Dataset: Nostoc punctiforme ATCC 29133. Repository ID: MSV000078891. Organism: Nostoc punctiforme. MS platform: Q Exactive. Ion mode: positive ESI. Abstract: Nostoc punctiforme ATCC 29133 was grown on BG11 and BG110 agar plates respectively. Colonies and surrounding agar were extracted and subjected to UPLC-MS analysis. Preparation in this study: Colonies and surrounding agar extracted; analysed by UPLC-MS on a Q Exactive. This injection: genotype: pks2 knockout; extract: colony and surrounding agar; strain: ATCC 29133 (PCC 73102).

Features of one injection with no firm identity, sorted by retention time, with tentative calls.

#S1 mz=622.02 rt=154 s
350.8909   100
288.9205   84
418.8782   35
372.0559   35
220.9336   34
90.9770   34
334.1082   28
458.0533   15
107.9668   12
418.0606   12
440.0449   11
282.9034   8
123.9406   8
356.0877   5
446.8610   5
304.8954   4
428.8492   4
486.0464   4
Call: Reads as inorganic or metal-containing ion. Estimated probability 0.65.

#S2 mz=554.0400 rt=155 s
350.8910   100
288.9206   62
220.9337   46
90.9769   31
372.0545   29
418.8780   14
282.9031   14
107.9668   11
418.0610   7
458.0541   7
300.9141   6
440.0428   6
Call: Reads as inorganic or metal-containing ion. Estimated probability 0.65.

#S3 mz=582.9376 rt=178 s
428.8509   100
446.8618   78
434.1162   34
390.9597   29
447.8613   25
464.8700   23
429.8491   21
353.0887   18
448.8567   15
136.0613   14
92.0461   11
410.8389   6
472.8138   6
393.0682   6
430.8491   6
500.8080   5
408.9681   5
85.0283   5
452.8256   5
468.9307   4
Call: Reads as inorganic or metal-containing ion. Estimated probability 0.65.
